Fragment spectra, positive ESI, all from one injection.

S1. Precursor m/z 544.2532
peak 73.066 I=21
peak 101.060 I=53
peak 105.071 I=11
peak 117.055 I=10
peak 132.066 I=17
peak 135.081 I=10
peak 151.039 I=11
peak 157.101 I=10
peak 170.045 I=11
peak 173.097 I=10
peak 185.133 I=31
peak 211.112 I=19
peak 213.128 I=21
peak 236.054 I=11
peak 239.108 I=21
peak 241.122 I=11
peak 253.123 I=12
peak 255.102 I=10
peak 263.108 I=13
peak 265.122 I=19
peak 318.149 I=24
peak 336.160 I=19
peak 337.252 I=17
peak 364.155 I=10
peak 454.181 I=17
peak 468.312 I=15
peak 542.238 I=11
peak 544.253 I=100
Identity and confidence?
Formula candidates: C29H38NO9+ (score 0.54, explains 85%). If C29H38NO9+: fragments: 364.155 C22H22NO4+, 336.160 C21H22NO3+, 318.149 C21H20NO2+, 265.122 C18H17O2+, 263.108 C18H15O2+, 255.102 C16H15O3+, 253.123 C17H17O2+, 241.122 C16H17O2+, 239.108 C16H15O2+, 213.128 C15H17O+, 211.112 C15H15O+, 185.133 C14H17+, 173.097 C12H13O+, 170.045 C7H8NO4+, 157.101 C12H13+, 151.039 C8H7O3+, 135.081 C9H11O+, 132.066 C5H10NO3+, 117.055 C5H9O3+, 105.071 C8H9+, 101.060 C5H9O2+, 73.066 C4H9O+. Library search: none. It comes off at 8.4 min.

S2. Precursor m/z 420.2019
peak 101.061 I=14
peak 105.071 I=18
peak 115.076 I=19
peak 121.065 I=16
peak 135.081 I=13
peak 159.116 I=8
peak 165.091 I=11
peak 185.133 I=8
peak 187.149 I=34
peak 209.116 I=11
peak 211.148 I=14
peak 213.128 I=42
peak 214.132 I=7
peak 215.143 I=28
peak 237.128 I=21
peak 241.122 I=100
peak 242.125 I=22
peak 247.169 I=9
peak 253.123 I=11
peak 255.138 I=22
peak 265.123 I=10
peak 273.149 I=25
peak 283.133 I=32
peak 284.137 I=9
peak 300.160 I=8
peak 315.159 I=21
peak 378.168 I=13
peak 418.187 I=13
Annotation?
Tentative composition C22H30NO7+. It comes off at 8.4 min.
Assigned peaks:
- m/z 378.168 C20H26O7+•
- m/z 315.159 C19H23O4+ (C3H7NO3 lost)
- m/z 300.160 C18H22NO3+ (C4H8O4 lost)
- m/z 283.133 C18H19O3+ (C4H11NO4 lost)
- m/z 273.149 C17H21O3+ (C5H9NO4 lost)
- m/z 255.138 C17H19O2+ (C5H11NO5 lost)
- m/z 253.123 C17H17O2+ (C5H13NO5 lost)
- m/z 247.169 C16H23O2+ (C6H7NO5 lost)
- m/z 241.122 C16H17O2+ (C6H13NO5 lost)
- m/z 237.128 C17H17O+ (C5H13NO6 lost)
- m/z 215.143 C15H19O+
- m/z 213.128 C15H17O+
- m/z 211.148 C16H19+
- m/z 187.149 C14H19+
- m/z 185.133 C14H17+
- m/z 165.091 C10H13O2+
- m/z 159.116 C12H15+
- m/z 135.081 C9H11O+
- m/z 121.065 C8H9O+
- m/z 115.076 C6H11O2+
- m/z 105.071 C8H9+
- m/z 101.061 C5H9O2+

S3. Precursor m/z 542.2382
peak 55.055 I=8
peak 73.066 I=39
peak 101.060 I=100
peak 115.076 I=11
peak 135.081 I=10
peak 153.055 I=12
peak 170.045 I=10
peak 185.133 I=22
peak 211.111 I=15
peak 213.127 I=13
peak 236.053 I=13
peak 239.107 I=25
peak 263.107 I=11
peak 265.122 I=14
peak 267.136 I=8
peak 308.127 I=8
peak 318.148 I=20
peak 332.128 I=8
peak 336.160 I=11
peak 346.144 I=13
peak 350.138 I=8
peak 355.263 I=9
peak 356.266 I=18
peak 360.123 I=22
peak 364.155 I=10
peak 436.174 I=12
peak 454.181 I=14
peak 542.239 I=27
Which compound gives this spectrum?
By mass alone: 135.081 C9H11O+, 115.076 C6H11O2+, 101.060 C5H9O2+, 73.066 C4H9O+. No confident formula. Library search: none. It comes off at 8.4 min.

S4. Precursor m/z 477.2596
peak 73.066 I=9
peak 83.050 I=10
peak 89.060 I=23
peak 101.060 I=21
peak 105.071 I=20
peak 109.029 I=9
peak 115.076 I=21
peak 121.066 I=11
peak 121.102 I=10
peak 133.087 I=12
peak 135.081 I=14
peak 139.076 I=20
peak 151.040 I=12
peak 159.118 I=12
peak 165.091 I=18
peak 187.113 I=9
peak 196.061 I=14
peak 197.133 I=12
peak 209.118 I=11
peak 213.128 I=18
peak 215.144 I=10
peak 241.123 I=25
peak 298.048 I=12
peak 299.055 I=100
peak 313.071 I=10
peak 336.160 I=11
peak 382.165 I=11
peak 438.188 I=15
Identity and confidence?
Tentative composition C25H37N2O7+. Another ion of the same compound would help confirm this. It comes off at 8.5 min.
Assigned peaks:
- m/z 382.165 C22H24NO5+ (C3H13NO2 lost)
- m/z 241.123 C16H17O2+
- m/z 215.144 C15H19O+
- m/z 213.128 C15H17O+
- m/z 209.118 C12H17O3+
- m/z 197.133 C15H17+
- m/z 196.061 C9H10NO4+
- m/z 187.113 C13H15O+
- m/z 165.091 C10H13O2+
- m/z 159.118 C12H15+
- m/z 151.040 C8H7O3+
- m/z 139.076 C8H11O2+
- m/z 135.081 C9H11O+
- m/z 121.102 C9H13+
- m/z 121.066 C8H9O+
- m/z 115.076 C6H11O2+
- m/z 109.029 C6H5O2+
- m/z 105.071 C8H9+
- m/z 101.060 C5H9O2+
- m/z 83.050 C5H7O+
- m/z 73.066 C4H9O+

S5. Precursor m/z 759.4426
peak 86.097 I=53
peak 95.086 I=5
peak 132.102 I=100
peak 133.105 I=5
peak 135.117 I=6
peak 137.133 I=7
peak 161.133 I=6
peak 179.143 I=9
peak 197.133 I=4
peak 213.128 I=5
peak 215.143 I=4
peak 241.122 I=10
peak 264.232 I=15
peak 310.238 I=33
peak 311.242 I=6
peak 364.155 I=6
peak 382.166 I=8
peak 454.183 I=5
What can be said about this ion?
By mass alone: 161.133 C12H17+, 137.133 C10H17+, 135.117 C10H15+, 132.102 C6H14NO2+, 86.097 C5H12N+. Formula candidates: C41H63N2O11+ (score 0.19, explains 90%). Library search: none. It comes off at 8.5 min.

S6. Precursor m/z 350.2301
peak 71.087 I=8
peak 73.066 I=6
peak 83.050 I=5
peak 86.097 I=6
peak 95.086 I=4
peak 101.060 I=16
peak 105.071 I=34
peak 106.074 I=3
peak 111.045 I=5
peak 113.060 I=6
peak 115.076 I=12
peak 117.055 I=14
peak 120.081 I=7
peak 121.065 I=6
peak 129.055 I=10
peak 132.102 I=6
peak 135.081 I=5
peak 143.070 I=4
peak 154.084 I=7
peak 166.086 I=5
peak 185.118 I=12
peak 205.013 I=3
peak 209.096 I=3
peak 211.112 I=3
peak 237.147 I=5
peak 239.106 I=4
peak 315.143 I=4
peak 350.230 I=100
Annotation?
Tentative composition C18H33NNaO4+. It comes off at 8.5 min.
Assigned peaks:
- m/z 350.230 C18H33NNaO4+ (precursor)
- m/z 237.147 C12H22NaO3+ (C6H11NO lost)
- m/z 185.118 C10H17O3+ (C8H16NNaO lost)
- m/z 166.086 C9H12NO2+ (C9H21NaO2 lost)
- m/z 154.084 C6H13NNaO2+ (C12H20O2 lost)
- m/z 143.070 C7H11O3+
- m/z 135.081 C9H11O+
- m/z 132.102 C6H14NO2+
- m/z 129.055 C6H9O3+
- m/z 121.065 C8H9O+
- m/z 120.081 C8H10N+
- m/z 117.055 C5H9O3+
- m/z 115.076 C6H11O2+
- m/z 113.060 C6H9O2+
- m/z 111.045 C6H7O2+
- m/z 105.071 C8H9+
- m/z 101.060 C5H9O2+
- m/z 95.086 C7H11+
- m/z 86.097 C5H12N+
- m/z 83.050 C5H7O+
- m/z 73.066 C4H9O+
- m/z 71.087 C5H11+

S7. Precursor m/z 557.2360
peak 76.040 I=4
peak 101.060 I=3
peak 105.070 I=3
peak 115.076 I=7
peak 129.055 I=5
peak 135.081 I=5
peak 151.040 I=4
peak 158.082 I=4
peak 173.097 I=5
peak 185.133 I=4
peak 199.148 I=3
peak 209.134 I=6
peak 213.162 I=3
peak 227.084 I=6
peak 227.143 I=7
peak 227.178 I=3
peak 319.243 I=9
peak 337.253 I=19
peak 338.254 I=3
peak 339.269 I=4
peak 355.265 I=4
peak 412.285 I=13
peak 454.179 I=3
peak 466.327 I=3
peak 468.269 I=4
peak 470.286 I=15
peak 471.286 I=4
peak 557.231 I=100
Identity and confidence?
By mass alone: 158.082 C7H12NO3+, 135.081 C9H11O+, 129.055 C6H9O3+, 115.076 C6H11O2+, 105.070 C8H9+, 101.060 C5H9O2+, 76.040 C2H6NO2+. No confident formula. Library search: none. It comes off at 8.5 min.

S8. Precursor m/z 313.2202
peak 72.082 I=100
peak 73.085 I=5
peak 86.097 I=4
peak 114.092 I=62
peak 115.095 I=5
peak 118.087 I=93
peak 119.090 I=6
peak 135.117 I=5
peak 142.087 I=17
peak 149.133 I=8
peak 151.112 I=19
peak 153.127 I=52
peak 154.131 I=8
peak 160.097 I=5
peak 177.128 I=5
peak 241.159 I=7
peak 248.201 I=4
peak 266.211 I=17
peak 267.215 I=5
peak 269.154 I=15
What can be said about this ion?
C17H30NO4+; most likely C17H29NO4 as [M+H]+. No structure assigned. What was isolated is the M+1 isotope of that ion. It comes off at 8.5 min.

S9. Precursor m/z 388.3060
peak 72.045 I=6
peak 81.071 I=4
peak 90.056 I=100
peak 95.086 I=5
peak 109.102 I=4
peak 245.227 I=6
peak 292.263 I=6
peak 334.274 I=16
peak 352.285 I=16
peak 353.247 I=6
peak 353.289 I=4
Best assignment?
Tentative composition C21H42NO5+. It comes off at 8.5 min.
Assigned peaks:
- m/z 352.285 C21H38NO3+ (2 H2O lost)
- m/z 334.274 C21H36NO2+ (3 H2O lost)
- m/z 292.263 C19H34NO+ (C2H8O4 lost)
- m/z 245.227 C18H29+ (C3H13NO5 lost)
- m/z 109.102 C8H13+
- m/z 95.086 C7H11+
- m/z 90.056 C3H8NO2+
- m/z 81.071 C6H9+
- m/z 72.045 C3H6NO+

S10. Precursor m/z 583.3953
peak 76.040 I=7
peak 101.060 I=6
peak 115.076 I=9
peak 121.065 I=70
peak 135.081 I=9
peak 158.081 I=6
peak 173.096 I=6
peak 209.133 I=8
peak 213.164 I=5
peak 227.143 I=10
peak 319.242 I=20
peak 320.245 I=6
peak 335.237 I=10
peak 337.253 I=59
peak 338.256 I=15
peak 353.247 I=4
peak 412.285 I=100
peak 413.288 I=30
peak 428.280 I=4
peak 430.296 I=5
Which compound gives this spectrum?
By mass alone: 135.081 C9H11O+, 121.065 C8H9O+, 115.076 C6H11O2+, 101.060 C5H9O2+, 76.040 C2H6NO2+. No confident formula. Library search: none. It comes off at 8.6 min.

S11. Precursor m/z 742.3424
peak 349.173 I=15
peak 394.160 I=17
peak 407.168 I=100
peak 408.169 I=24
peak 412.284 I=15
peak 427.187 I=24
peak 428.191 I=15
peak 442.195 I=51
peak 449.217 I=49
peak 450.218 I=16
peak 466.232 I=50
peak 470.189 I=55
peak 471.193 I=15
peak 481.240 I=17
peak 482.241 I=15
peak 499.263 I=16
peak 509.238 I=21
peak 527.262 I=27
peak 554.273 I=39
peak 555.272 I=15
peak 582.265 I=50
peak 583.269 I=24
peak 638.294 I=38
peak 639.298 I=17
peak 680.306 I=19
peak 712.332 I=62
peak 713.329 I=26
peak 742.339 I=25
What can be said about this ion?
Neutral losses: CH2O to 712.332. No confident formula. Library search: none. It comes off at 8.6 min.

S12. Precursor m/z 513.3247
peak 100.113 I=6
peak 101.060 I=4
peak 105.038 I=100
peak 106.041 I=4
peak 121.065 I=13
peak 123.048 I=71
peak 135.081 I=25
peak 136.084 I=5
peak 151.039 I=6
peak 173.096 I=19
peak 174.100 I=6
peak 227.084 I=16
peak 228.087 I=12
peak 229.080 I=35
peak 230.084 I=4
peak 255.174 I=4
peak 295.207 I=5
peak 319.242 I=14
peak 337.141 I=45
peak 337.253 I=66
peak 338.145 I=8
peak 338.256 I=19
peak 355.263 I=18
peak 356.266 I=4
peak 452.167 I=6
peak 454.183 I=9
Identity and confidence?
By mass alone: 135.081 C9H11O+, 121.065 C8H9O+, 100.113 C6H14N+. No confident formula. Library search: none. It comes off at 8.6 min.

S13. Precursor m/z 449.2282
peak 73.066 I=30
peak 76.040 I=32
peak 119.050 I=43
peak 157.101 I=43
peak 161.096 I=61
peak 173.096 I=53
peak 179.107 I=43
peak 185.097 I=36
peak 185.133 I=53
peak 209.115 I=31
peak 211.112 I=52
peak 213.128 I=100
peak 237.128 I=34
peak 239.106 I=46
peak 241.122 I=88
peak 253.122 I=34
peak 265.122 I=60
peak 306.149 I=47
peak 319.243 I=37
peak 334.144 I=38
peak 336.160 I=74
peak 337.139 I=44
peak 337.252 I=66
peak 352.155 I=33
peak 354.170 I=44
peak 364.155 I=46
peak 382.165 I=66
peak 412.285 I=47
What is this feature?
Tentative composition C23H33N2O7+. It comes off at 8.7 min.
Assigned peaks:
- m/z 382.165 C22H24NO5+ (CH9NO2 lost)
- m/z 364.155 C22H22NO4+ (CH11NO3 lost)
- m/z 354.170 C21H24NO4+ (C2H9NO3 lost)
- m/z 352.155 C21H22NO4+ (C2H11NO3 lost)
- m/z 336.160 C21H22NO3+ (C2H11NO4 lost)
- m/z 334.144 C21H20NO3+ (C2H13NO4 lost)
- m/z 306.149 C20H20NO2+ (C3H13NO5 lost)
- m/z 253.122 C17H17O2+ (C6H16N2O5 lost)
- m/z 241.122 C16H17O2+
- m/z 239.106 C16H15O2+
- m/z 237.128 C17H17O+
- m/z 213.128 C15H17O+
- m/z 211.112 C15H15O+
- m/z 185.133 C14H17+
- m/z 185.097 C13H13O+
- m/z 179.107 C11H15O2+
- m/z 173.096 C12H13O+
- m/z 161.096 C11H13O+
- m/z 157.101 C12H13+
- m/z 119.050 C8H7O+
- m/z 76.040 C2H6NO2+
- m/z 73.066 C4H9O+

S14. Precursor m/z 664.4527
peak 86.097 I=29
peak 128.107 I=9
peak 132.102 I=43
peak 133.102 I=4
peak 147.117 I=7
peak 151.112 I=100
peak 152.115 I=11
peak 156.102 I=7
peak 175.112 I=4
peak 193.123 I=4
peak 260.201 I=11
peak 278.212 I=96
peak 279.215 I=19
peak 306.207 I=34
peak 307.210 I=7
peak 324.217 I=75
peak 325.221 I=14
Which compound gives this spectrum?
Likely JA-L-Ile, CCC=CCC1C(=O)CCC1CC(=O)NC(C(=O)O)C(C)CC or a close isomer (C18H29NO4, [2M+NH4]+). Class: Carboxylic acids and derivatives. Another ion of the same compound would help confirm this. It comes off at 8.7 min.
Assigned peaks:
- m/z 324.217 C18H30NO4+
- m/z 306.207 C18H28NO3+
- m/z 278.212 C17H28NO2+
- m/z 260.201 C17H26NO+
- m/z 193.123 C12H17O2+
- m/z 175.112 C12H15O+
- m/z 156.102 C8H14NO2+
- m/z 151.112 C10H15O+
- m/z 147.117 C11H15+
- m/z 133.102 C10H13+
- m/z 132.102 C6H14NO2+
- m/z 128.107 C7H14NO+
- m/z 86.097 C5H12N+

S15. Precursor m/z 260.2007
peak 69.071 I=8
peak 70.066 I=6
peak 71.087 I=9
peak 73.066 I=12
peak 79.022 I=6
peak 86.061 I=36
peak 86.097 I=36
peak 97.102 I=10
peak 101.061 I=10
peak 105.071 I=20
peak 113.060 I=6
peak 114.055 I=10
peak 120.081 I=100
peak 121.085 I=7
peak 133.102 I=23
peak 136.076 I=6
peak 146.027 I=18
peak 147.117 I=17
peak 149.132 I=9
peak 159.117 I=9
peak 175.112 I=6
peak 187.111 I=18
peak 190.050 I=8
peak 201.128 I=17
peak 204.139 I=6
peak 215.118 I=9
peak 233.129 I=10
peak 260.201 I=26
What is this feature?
C17H26NO+; most likely C17H25NO as [M+H]+. No structure assigned. It comes off at 8.7 min.
Assigned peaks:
- m/z 260.201 C17H26NO+ (precursor)
- m/z 204.139 C13H18NO+ (C4H8 lost)
- m/z 201.128 C14H17O+ (C3H9N lost)
- m/z 175.112 C12H15O+ (C5H11N lost)
- m/z 159.117 C12H15+ (C5H11NO lost)
- m/z 149.132 C11H17+ (C6H9NO lost)
- m/z 147.117 C11H15+ (C6H11NO lost)
- m/z 136.076 C8H10NO+ (C9H16 lost)
- m/z 133.102 C10H13+ (C7H13NO lost)
- m/z 120.081 C8H10N+ (C9H16O lost)
- m/z 105.071 C8H9+ (C9H17NO lost)
- m/z 97.102 C7H13+ (C10H13NO lost)
- m/z 86.097 C5H12N+ (C12H14O lost)
- m/z 86.061 C4H8NO+ (C13H18 lost)
- m/z 73.066 C4H9O+ (C13H17N lost)
- m/z 71.087 C5H11+ (C12H15NO lost)
- m/z 70.066 C4H8N+ (C13H18O lost)
- m/z 69.071 C5H9+ (C12H17NO lost)

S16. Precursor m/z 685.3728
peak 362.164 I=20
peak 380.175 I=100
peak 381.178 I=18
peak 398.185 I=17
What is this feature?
Formula candidates: C34H57N2O10S+ (score 0.27, explains 100%). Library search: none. It comes off at 8.7 min.

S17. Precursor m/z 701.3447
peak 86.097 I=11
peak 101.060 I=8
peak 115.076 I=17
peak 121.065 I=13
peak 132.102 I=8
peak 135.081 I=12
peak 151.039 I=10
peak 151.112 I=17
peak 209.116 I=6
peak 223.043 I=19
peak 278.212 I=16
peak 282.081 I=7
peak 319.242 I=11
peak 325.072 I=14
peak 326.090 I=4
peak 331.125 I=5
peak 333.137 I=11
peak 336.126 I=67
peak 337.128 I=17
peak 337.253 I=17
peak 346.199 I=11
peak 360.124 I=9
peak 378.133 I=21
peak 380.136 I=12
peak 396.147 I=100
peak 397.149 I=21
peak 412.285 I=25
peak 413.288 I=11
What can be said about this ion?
By mass alone: 151.112 C10H15O+, 135.081 C9H11O+, 132.102 C6H14NO2+, 121.065 C8H9O+, 115.076 C6H11O2+, 101.060 C5H9O2+, 86.097 C5H12N+. No confident formula. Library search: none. It comes off at 8.8 min.

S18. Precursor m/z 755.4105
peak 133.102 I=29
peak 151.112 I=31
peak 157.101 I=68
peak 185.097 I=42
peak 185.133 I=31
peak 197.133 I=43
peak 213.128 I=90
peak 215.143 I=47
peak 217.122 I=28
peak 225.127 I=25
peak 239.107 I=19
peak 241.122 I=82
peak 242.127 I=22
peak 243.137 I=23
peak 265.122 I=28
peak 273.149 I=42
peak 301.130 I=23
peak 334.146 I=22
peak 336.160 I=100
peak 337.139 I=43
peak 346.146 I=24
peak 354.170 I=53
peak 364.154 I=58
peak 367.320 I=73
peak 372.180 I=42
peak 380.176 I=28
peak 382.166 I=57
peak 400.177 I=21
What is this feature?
By mass alone: 157.101 C12H13+, 133.102 C10H13+. Formula candidates: C41H59N2O11+ (score 0.17, explains 100%). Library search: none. It comes off at 8.8 min.

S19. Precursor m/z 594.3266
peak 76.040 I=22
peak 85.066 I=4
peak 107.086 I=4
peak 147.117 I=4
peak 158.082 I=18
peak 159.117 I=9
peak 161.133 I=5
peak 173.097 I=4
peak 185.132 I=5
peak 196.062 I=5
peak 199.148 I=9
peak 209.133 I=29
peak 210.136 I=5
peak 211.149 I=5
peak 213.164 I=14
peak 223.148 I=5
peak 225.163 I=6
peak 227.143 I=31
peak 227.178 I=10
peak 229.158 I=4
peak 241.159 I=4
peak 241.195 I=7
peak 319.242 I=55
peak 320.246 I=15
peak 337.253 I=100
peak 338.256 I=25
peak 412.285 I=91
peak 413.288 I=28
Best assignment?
By mass alone: 159.117 C12H15+, 76.040 C2H6NO2+. No confident formula. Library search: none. It comes off at 8.8 min.

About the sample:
Organism or sample type: Fusarium fujikuroi
Acquired on: Q Exactive
Medium: low-nitrogen ICI medium (6 mM NH4NO3)
Material: culture extract
Treatment: unconditioned medium control
Dataset: Fusarium
